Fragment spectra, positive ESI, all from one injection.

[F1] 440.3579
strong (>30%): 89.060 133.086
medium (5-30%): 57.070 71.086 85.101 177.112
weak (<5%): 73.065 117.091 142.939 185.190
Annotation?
Tentatively CCCCCCCCCCOCCOCCOCCOCCOCCOCCO or a related isomer (C22H46O7, [M+NH4]+). RT = 1196 s.
Chance of each structure for C22H46O7 [M+NH4]+: CCCCCCCCCCOCCOCCOCCOCCOCCOCCO (63%); CC(C)CCCCCCCOCCOCCOCCOCCOCCOCCO (6%); something else (31%)
Assigned peaks: 177.112 = C8H17O4+; 133.086 = C6H13O3+; 117.091 = C6H13O2+; 89.060 = C4H9O2+; 85.101 = C6H13+; 71.086 = C5H11+; 57.070 = C4H9+

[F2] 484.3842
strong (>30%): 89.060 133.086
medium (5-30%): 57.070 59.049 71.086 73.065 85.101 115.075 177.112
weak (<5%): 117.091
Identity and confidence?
Tentatively CCCCCCCCCCOCCOCCOCCOCCOCCOCCOCCO or a related isomer (C24H50O8, [M+NH4]+). Class: Organooxygen compounds. RT = 1196 s.
Chance of each structure for C24H50O8 [M+NH4]+: CCCCCCCCCCOCCOCCOCCOCCOCCOCCOCCO (66%); something else (34%)
Assigned peaks: 177.112 = C8H17O4+; 133.086 = C6H13O3+; 117.091 = C6H13O2+; 115.075 = C6H11O2+; 89.060 = C4H9O2+; 85.101 = C6H13+; 73.065 = C4H9O+; 71.086 = C5H11+; 59.049 = C3H7O+; 57.070 = C4H9+

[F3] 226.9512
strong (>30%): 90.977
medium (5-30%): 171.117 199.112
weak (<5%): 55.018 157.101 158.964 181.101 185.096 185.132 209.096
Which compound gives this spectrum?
Reads as salt cluster ion (C3HO4F3Na3+). RT = 1193 s

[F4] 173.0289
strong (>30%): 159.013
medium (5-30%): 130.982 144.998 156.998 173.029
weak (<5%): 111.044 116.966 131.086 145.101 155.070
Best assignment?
Precursor loses C2H4 to 144.998, C3H6 to 130.982. Formula: undetermined. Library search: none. RT = 1185 s

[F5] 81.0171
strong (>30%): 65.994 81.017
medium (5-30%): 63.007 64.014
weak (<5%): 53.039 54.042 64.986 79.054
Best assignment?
Precursor loses H2O to 63.007. Formula: undetermined. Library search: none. RT = 1195 s

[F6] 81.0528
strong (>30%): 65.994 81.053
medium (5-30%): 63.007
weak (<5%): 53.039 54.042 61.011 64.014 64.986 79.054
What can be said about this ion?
Tentative composition C5H6N+. What was isolated is the M+1 isotope of that ion. RT = 1190 s

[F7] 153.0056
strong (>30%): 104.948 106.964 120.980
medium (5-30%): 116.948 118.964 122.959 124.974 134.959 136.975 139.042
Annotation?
Likely inorganic or metal-containing ion. RT = 1204 s

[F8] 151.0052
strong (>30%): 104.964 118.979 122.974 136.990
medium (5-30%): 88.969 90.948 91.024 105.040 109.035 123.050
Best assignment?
Reads as iron adduct ion (FeC3H11O3+). RT = 1206 s

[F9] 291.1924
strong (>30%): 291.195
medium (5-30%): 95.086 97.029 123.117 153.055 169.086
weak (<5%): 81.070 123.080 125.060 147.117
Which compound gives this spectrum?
By mass alone: 125.060 C7H9O2+, 123.117 C9H15+, 97.029 C5H5O2+, 95.086 C7H11+, 81.070 C6H9+. Formula: undetermined. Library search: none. RT = 1177 s

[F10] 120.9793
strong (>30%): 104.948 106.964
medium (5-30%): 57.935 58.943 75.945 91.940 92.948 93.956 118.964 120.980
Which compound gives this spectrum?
Likely inorganic or metal-containing ion. RT = 1193 s

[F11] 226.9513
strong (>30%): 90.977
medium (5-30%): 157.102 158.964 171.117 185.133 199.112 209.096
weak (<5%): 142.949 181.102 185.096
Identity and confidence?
Reads as salt cluster ion (C3HO4F3Na3+). RT = 1204 s

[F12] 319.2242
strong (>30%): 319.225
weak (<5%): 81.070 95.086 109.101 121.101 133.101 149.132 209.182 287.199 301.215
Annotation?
Tentative composition C18H32NaO3+. A better scan would help confirm this. RT = 1197 s

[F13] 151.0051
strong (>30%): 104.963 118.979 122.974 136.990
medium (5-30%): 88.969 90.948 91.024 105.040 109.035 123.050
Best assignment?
Reads as iron adduct ion (FeC3H11O3+). RT = 1194 s

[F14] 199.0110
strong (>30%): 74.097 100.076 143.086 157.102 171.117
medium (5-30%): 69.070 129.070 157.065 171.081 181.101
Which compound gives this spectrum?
Reads as nickel adduct ion (NiC4H13O5+). A better scan would help confirm this. RT = 1179 s

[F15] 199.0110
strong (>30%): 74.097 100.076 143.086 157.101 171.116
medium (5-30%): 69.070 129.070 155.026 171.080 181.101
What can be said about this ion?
Reads as nickel adduct ion (NiC4H13O5+). A better scan would help confirm this. RT = 1202 s

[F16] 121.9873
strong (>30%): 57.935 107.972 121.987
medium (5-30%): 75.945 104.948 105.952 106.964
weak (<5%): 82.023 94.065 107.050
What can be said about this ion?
Likely inorganic or metal-containing ion. RT = 1205 s

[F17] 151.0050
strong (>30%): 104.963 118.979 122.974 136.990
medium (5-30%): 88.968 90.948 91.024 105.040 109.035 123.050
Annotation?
Reads as iron adduct ion (FeC3H11O3+). RT = 1181 s

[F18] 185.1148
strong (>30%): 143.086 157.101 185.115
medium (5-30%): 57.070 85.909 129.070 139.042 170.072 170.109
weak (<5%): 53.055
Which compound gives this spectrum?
By mass alone: 57.070 C4H9+. Formula: undetermined. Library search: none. RT = 1175 s

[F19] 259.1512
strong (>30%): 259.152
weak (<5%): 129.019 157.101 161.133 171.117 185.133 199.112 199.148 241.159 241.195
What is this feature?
By mass alone: 171.117 C13H15+, 161.133 C12H17+, 157.101 C12H13+. Formula: undetermined. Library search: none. RT = 1175 s

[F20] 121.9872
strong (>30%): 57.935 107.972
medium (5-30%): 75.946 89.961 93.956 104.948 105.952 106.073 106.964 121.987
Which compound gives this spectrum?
Likely inorganic or metal-containing ion. RT = 1183 s

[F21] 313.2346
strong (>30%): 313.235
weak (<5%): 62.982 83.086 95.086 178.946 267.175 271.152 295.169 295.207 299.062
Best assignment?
Composition C16H34NaO4+; not identified further. Another ion of the same compound would help confirm this. RT = 1180 s

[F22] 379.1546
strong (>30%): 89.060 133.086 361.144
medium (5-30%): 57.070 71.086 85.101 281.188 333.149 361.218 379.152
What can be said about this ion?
Tentative composition C23H23O5+. A better scan would help confirm this. RT = 1192 s.
Assigned peaks: 379.152 = C23H23O5+ precursor; 361.144 = C23H21O4+ (H2O lost); 333.149 = C22H21O3+ (CH2O2 lost); 85.101 = C6H13+; 71.086 = C5H11+; 57.070 = C4H9+

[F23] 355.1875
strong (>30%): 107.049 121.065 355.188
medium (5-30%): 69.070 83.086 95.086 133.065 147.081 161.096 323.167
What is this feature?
Tentative composition C20H28NaO4+. A better scan would help confirm this. RT = 1176 s.
Assigned peaks: 355.188 = C20H28NaO4+ precursor; 161.096 = C11H13O+; 147.081 = C10H11O+; 133.065 = C9H9O+; 121.065 = C8H9O+; 107.049 = C7H7O+; 95.086 = C7H11+; 83.086 = C6H11+; 69.070 = C5H9+

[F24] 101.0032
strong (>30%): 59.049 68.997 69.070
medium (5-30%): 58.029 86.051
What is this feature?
Composition C2H6NaOS+; not identified further. Another ion of the same compound would help confirm this. RT = 1199 s

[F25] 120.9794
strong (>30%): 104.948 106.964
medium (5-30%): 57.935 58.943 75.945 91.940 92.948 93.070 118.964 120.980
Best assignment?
Likely inorganic or metal-containing ion. RT = 1183 s

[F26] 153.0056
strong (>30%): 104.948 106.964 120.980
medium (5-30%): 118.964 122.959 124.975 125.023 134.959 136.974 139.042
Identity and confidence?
Likely inorganic or metal-containing ion. RT = 1180 s

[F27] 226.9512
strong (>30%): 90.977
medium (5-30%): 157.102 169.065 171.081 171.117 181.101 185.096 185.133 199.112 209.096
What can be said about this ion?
Reads as salt cluster ion (C3HO4F3Na3+). RT = 1182 s

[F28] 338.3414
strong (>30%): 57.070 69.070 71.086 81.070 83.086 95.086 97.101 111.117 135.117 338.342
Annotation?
Ion C22H44NO+, likely [M+H]+ of C22H43NO; structure open. Class: Fatty Acyls. RT = 1199 s.
Assigned peaks: 338.342 = C22H44NO+ precursor; 135.117 = C10H15+; 111.117 = C8H15+; 97.101 = C7H13+; 95.086 = C7H11+; 83.086 = C6H11+; 81.070 = C6H9+; 71.086 = C5H11+; 69.070 = C5H9+; 57.070 = C4H9+

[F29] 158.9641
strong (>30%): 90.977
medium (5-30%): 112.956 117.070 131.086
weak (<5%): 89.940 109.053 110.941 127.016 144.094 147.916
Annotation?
Likely inorganic or metal-containing ion. RT = 1202 s

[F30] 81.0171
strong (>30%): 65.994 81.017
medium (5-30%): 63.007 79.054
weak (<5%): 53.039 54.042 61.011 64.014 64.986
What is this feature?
Precursor loses H2O to 63.007. Formula: undetermined. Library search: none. RT = 1206 s

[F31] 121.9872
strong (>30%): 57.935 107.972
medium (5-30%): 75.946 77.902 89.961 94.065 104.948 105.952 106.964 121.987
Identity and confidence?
Likely inorganic or metal-containing ion. RT = 1194 s

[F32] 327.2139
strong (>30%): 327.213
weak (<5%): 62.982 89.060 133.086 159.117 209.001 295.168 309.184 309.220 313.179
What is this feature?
Tentative composition C16H32NaO5+. Another ion of the same compound would help confirm this. RT = 1186 s

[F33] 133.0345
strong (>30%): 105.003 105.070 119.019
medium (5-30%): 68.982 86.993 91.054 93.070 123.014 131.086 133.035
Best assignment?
Reads as magnesium adduct ion (MgC3H9O4+). RT = 1190 s

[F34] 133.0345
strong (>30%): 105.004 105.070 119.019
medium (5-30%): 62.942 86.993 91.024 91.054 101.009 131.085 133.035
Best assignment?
Reads as magnesium adduct ion (MgC3H9O4+). RT = 1205 s

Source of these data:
Acquired on: Q Exactive HF
Extract: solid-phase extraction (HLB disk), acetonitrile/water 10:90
Material: river surface water
Setting: river, Luxembourg monitoring
Method: LC-HRMS Q Exactive HF, positive mode
Project: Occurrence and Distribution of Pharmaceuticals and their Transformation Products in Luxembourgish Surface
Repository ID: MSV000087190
